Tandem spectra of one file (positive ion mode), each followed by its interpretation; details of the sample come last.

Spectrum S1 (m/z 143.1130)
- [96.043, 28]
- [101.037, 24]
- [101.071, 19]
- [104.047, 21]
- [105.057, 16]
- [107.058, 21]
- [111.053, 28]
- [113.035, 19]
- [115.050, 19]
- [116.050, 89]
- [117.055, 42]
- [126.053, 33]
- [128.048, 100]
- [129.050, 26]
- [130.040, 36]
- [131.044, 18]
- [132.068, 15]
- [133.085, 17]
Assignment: No confident formula. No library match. Retention 4.0 min.

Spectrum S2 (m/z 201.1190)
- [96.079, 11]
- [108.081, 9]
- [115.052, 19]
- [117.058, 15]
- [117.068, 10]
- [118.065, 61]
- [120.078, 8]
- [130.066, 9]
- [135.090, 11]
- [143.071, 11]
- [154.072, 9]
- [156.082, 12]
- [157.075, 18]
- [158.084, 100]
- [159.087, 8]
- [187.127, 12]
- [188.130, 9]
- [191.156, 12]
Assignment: Small ions: 108.081 C7H10N+. No confident formula. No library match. Retention 5.0 min.

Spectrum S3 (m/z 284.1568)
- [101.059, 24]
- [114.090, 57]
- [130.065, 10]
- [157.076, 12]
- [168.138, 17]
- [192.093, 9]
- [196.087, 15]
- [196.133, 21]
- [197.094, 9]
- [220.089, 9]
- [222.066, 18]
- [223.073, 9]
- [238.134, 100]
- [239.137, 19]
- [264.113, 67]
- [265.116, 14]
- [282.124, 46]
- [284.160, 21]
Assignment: Likely calcium adduct ion: CaC16H24N2+. Confidence 0.58. Retention 4.0 min.

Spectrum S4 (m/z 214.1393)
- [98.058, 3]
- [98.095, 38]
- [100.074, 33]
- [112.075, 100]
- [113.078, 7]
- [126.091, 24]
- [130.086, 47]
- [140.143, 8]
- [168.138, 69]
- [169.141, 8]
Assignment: Small ions: 140.143 C9H18N+. No confident formula. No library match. Retention 6.0 min.

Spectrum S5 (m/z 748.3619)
- [129.102, 9] [C6H13N2O+]
- [147.112, 9] [C6H15N2O2+]
- [185.092, 6] [C8H13N2O3+]
- [217.133, 25]
- [226.119, 5]
- [226.155, 13]
- [233.096, 17]
- [244.130, 6]
- [244.165, 100]
- [245.128, 12]
- [245.168, 12]
- [261.090, 25]
- [358.144, 9]
- [391.234, 5]
- [472.240, 7]
- [488.286, 27]
- [489.289, 8]
- [748.368, 90] [C35H54N7O9S+ precursor]
Assignment: [M+H]+ of C35H53N7O9S; probably CSCCC(NC(=O)C(N)CCC(=O)O)C(=O)N1CCCC1C(=O)NC(Cc1ccccc1)C(=O)N1CCCC1C(=O)NC(CCCCN)C(=O)O or a near isomer. Likely class: Polypeptides. Confidence 0.74. Retention 4.5 min.
Possible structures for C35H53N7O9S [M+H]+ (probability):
- CSCCC(NC(=O)C(N)CCC(=O)O)C(=O)N1CCCC1C(=O)NC(Cc1ccccc1)C(=O)N1CCCC1C(=O)NC(CCCCN)C(=O)O (0.74)
- not listed (0.26)

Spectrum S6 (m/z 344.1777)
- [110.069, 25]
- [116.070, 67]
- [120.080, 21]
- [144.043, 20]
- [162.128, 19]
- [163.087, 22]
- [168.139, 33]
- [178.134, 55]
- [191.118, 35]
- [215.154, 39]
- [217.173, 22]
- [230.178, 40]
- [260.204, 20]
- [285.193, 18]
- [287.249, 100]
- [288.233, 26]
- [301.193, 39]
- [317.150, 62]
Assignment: Small ions: 168.139 C10H18NO+, 116.070 C5H10NO2+. No confident formula. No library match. Retention 6.1 min.

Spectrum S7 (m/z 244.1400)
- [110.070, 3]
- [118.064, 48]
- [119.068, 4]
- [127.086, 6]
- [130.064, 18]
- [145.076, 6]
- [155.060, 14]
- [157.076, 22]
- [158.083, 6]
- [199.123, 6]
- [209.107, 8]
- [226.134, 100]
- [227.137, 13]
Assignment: Ranked ion formulas (unconfirmed): C14H18N3O+ (91% of fragment height). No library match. Retention 3.6 min.

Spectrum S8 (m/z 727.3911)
- [155.081, 18] [C7H11N2O2+]
- [186.124, 16]
- [214.119, 9]
- [229.155, 7]
- [231.170, 6] [C11H23N2O3+]
- [244.130, 10]
- [245.128, 8]
- [256.129, 7]
- [284.124, 76]
- [285.127, 12]
- [315.167, 10]
- [369.213, 15]
- [397.208, 36]
- [398.210, 7]
- [415.220, 8]
- [514.287, 100]
- [515.290, 24]
- [727.397, 14] [C32H55N8O11+ precursor]
Assignment: Best ion formula, uncertain: C32H55N8O11+. Confidence 0.88. Retention 4.8 min.

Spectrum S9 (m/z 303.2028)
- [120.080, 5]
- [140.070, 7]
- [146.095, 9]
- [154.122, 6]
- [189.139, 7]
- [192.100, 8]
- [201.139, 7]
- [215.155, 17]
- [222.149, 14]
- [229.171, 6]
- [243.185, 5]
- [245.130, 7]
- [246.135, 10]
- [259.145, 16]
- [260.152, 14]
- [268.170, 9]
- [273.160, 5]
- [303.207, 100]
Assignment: Ranked ion formulas (unconfirmed): C18H27N2O2+ (91% of fragment height). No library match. Retention 5.5 min.

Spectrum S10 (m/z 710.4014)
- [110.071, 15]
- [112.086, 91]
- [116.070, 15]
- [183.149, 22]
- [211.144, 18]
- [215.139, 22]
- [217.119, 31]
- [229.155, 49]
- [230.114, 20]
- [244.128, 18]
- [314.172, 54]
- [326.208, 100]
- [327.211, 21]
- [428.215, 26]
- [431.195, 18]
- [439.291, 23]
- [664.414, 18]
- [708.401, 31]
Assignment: Small ions: 116.070 C5H10NO2+. No confident formula. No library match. Retention 5.2 min.

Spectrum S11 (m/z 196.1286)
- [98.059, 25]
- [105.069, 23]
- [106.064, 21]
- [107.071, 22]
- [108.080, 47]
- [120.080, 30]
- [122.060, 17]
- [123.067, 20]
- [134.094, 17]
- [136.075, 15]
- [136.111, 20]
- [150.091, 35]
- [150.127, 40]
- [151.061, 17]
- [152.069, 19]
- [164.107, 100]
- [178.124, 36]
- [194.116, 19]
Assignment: No confident formula. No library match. Retention 5.6 min.

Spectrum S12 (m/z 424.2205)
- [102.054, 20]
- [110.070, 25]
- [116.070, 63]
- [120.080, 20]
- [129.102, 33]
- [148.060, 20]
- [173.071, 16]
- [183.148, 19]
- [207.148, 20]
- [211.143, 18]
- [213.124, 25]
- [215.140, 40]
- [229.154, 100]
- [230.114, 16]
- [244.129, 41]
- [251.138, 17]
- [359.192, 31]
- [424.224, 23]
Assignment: Ranked ion formulas (unconfirmed): C24H30N3O4+ (100% of fragment height). The first would be C24H29N3O4 as [M+H]+. Assuming C24H30N3O4+: fragment formulas: 359.192 C20H27N2O4+, 251.138 C13H19N2O3+, 229.154 C11H21N2O3+, 211.143 C11H19N2O2+, 207.148 C12H19N2O+, 183.148 C10H19N2O+, 173.071 C10H9N2O+, 148.060 C5H10NO4+, 129.102 C6H13N2O+, 116.070 C5H10NO2+, 110.070 C5H8N3+, 102.054 C4H8NO2+. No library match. Retention 5.0 min.

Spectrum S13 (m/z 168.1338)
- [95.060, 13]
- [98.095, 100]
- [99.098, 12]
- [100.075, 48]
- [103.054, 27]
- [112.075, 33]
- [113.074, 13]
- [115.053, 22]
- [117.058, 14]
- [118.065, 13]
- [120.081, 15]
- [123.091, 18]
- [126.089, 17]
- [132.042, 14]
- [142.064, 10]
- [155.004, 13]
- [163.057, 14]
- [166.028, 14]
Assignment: Small ions: 98.095 C6H12N+. No confident formula. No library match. Retention 6.0 min.

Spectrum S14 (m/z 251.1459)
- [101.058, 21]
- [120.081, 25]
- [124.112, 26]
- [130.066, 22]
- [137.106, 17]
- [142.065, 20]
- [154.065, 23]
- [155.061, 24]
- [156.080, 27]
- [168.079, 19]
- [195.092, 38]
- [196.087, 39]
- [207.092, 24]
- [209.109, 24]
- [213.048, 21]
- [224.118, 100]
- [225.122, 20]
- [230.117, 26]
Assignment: No confident formula. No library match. Retention 4.9 min.

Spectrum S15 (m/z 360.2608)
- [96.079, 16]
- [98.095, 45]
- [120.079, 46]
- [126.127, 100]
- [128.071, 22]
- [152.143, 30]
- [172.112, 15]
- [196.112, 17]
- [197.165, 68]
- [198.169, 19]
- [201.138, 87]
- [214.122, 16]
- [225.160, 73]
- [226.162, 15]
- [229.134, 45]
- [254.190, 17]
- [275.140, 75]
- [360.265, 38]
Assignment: Small ions: 152.143 C10H18N+, 126.127 C8H16N+, 98.095 C6H12N+. No confident formula. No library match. Retention 6.0 min.

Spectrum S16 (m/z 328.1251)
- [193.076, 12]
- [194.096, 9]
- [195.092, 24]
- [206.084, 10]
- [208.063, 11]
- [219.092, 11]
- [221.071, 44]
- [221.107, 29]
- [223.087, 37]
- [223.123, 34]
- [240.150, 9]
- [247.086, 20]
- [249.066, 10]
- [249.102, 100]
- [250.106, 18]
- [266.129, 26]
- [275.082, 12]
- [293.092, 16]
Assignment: No confident formula. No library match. Retention 4.3 min.

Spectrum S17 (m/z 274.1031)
- [105.033, 27] [C7H5O+]
- [129.069, 34] [C10H9+]
- [156.081, 50] [C11H10N+]
- [157.065, 14] [C11H9O+]
- [160.112, 17] [C11H14N+]
- [163.087, 22]
- [182.097, 13] [C13H12N+ (loss of C2H4O4)]
- [184.076, 18] [C12H10NO+ (loss of C3H6O3)]
- [184.112, 36] [C13H14N+ (loss of C2H2O4)]
- [191.118, 25]
- [192.121, 23]
- [212.107, 49] [C14H14NO+ (loss of CH2O3)]
- [228.102, 100] [C14H14NO2+ (loss of CH2O2)]
- [229.108, 32]
- [238.087, 18] [C15H12NO2+ (loss of 2 H2O)]
- [256.097, 100] [C15H14NO3+ (loss of H2O)]
- [257.100, 14]
- [274.107, 22] [C15H16NO4+ precursor]
Assignment: Best ion formula, uncertain: C15H16NO4+. This scan alone may not settle the call. Confidence 0.67. Retention 6.2 min.

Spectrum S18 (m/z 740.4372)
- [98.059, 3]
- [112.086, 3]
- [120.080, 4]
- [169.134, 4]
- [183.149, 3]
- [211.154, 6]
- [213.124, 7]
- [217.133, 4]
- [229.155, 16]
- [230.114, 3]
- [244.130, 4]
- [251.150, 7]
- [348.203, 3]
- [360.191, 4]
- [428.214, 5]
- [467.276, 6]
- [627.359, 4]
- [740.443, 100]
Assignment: Ranked ion formulas (unconfirmed): C48H58N3O4+ (100% of fragment height). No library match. Retention 6.0 min.

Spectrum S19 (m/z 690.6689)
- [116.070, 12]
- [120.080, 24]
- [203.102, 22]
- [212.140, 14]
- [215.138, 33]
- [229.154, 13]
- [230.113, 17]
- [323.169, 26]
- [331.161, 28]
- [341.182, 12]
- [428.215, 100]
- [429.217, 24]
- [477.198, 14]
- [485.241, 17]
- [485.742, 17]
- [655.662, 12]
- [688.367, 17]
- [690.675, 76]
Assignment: Small ions: 116.070 C5H10NO2+. No confident formula. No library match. Retention 5.2 min.

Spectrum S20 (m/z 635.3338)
- [110.070, 16] [C5H8N3+]
- [126.054, 4]
- [183.149, 5] [C10H19N2O+]
- [195.113, 3]
- [211.145, 5]
- [217.118, 31]
- [227.114, 13]
- [227.139, 4]
- [255.134, 5]
- [296.161, 7]
- [314.171, 100]
- [315.174, 14]
- [391.234, 5]
- [413.241, 4]
- [419.229, 6]
- [427.255, 8]
- [594.324, 6]
- [635.339, 4] [C30H47N6O9+ precursor]
Assignment: Ion C30H47N6O9+, likely [M+H]+ of C30H46N6O9; structure open. Confidence 0.89. Retention 4.7 min.
Possible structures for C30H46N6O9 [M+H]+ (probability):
- CC(C)CC(NC(=O)C1CCCN1C(=O)C1CCC(=O)N1)C(=O)N1CCCC1C(=O)N1CCCC1C(=O)NC(C(=O)O)C(C)O (in silico) (0.13)
- CCC(C)C(NC(=O)C1CCCN1C(=O)C1CCC(=O)N1)C(=O)N1CCCC1C(=O)N1CCCC1C(=O)NC(C(=O)O)C(C)O (in silico) (0.03)
- not listed (0.84)

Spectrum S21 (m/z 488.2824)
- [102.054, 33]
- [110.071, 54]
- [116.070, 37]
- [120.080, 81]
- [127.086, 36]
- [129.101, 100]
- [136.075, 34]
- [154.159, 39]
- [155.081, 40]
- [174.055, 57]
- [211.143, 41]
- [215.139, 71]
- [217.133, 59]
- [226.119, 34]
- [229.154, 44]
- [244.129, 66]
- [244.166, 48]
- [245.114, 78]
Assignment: Small ions: 154.159 C10H20N+, 116.070 C5H10NO2+, 102.054 C4H8NO2+. No confident formula. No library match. Retention 4.5 min.

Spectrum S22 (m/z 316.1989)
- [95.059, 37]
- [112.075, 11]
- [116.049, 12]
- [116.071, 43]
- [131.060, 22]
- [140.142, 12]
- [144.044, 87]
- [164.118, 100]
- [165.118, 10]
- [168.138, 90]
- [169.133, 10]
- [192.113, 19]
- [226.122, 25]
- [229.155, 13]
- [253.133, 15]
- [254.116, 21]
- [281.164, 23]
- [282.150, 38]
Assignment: Precursor loses H2O + NH3 to 281.164. Ranked ion formulas (unconfirmed): C18H26N3O2+ (83% of fragment height). The first would be C18H25N3O2 as [M+H]+. Assuming C18H26N3O2+: fragments: 281.164 C18H21N2O+, 253.133 C16H17N2O+, 229.155 C16H21O+, 226.122 C15H16NO+, 169.133 C9H17N2O+, 168.138 C10H18NO+, 144.044 C9H6NO+, 140.142 C9H18N+, 131.060 C8H7N2+, 116.071 C5H10NO2+, 116.049 C8H6N+, 112.075 C6H10NO+, 95.059 C5H7N2+. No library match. Retention 5.9 min.

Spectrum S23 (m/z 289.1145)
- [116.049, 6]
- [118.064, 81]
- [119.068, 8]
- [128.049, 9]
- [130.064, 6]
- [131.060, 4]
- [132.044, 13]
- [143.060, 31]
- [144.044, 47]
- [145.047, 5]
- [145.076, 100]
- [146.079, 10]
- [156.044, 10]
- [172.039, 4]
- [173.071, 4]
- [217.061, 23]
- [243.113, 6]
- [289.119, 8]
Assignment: Precursor loses C6H10O4 to 143.060. Ranked ion formulas (unconfirmed): C15H17N2O4+ (98% of fragment height). The first would be C15H16N2O4 as [M+H]+. Assuming C15H17N2O4+: fragment formulas: 243.113 C14H15N2O2+, 217.061 C11H9N2O3+, 156.044 C10H6NO+, 145.076 C9H9N2+, 144.044 C9H6NO+, 143.060 C9H7N2+, 132.044 C8H6NO+, 130.064 C9H8N+, 128.049 C9H6N+, 118.064 C8H8N+, 116.049 C8H6N+. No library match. Retention 6.3 min.

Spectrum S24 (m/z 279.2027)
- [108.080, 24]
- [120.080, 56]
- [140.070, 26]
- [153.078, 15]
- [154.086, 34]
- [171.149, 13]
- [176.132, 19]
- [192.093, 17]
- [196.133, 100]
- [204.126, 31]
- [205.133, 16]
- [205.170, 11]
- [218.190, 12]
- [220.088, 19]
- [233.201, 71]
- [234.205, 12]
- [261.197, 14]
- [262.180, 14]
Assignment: Ranked ion formulas (unconfirmed): C16H27N2O2+ (85% of fragment height). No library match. Retention 5.3 min.

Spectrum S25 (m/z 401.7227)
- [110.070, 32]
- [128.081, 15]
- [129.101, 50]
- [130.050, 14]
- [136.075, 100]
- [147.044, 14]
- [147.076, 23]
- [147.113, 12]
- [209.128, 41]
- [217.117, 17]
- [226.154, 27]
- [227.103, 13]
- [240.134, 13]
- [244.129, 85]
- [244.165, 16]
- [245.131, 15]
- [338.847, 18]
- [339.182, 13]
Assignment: No confident formula. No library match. Retention 3.7 min.

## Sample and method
Sample origin: Photorhabdus or Xenorhabdus
Instrument: impact
Preparation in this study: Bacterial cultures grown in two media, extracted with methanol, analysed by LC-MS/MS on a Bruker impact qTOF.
Method: Bruker impact qTOF LC-MS/MS
Material: bacterial culture extract
Extract: methanol
Dataset: PhotoXeno Thai screen
Tags: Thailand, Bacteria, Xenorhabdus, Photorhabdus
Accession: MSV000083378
